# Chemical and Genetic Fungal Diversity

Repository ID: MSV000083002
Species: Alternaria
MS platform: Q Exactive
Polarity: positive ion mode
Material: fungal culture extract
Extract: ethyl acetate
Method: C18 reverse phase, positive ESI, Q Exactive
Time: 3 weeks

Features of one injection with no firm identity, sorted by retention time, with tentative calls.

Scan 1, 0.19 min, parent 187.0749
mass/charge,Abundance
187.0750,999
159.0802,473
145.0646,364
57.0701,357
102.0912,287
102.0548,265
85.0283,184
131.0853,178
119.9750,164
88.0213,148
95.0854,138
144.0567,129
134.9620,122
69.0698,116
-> Ion formula probably C12H11O2+.

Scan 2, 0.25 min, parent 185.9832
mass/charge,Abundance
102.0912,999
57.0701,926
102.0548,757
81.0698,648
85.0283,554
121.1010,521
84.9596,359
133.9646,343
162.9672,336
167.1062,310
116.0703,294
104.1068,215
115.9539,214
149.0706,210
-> Reads as inorganic or metal-containing ion. This scan alone may not settle the call. (p = 0.78)

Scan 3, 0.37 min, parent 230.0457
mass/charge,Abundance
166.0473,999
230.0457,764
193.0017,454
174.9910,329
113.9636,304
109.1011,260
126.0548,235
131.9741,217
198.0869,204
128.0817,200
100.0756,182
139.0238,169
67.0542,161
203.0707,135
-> Ion C7H13NNaO4S+, likely [M+Na]+ of C7H13NO4S; structure open. This scan alone may not settle the call. (p = 0.86).
Peak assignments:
67.0542 = C5H7+ (loss of C2H6NNaO4S)
100.0756 = C5H10NO+ (loss of C2H3NaO3S)
113.9636 = C3NO2S+ (loss of C4H13NaO2)
126.0548 = C6H8NO2+ (loss of CH5NaO2S)
131.9741 = C3H2NO3S+ (loss of C4H11NaO)
166.0473 = C6H9NNaO3+ (loss of CH4OS)
230.0457 = precursor

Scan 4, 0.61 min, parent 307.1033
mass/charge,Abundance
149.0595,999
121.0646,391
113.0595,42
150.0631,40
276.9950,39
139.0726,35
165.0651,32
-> Ion formula probably C13H15N4O5+. (p = 0.77).
Peak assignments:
113.0595 = C6H9O2+ (loss of C7H6N4O3)
121.0646 = C8H9O+ (loss of C5H6N4O4)
149.0595 = C9H9O2+ (loss of C4H6N4O3)

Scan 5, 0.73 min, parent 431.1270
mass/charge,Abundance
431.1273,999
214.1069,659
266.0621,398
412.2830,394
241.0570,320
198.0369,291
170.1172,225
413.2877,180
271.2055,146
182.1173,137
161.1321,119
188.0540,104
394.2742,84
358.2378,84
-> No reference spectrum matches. Formula: undetermined. Small ions: 170.1172 C9H16NO2+, 161.1321 C12H17+.

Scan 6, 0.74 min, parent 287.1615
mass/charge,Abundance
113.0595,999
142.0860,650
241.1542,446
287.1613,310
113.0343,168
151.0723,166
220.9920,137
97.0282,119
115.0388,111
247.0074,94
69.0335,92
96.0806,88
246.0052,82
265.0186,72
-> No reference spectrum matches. Formula: undetermined. Small ions: 142.0860 C7H12NO2+, 115.0388 C5H7O3+, 113.0595 C6H9O2+, 113.0343 C4H5N2O2+, 97.0282 C5H5O2+, 96.0806 C6H10N+, 69.0335 C4H5O+.

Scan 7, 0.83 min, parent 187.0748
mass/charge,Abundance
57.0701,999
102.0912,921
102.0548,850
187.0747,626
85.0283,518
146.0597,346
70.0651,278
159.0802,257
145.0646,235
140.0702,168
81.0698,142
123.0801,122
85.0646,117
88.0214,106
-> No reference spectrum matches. Formula: undetermined. Precursor loses CO to 159.0802, C2H2O to 145.0646. Small ions: 123.0801 C8H11O+, 81.0698 C6H9+, 70.0651 C4H8N+, 57.0701 C4H9+.

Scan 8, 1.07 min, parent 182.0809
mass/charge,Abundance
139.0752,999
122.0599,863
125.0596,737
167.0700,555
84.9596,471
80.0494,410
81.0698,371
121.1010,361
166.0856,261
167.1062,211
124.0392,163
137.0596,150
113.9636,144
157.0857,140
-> Ion C9H12NO3+, likely [M+H]+ of C9H11NO3; structure open. (p = 0.73).
Peak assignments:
80.0494 = C5H6N+ (loss of C4H6O3)
81.0698 = C6H9+ (loss of C3H3NO3)
122.0599 = C7H8NO+ (loss of C2H4O2)
124.0392 = C6H6NO2+ (loss of C3H6O)
125.0596 = C7H9O2+ (loss of C2H3NO)
137.0596 = C8H9O2+ (loss of CH3NO)
139.0752 = C8H11O2+ (loss of HNCO)
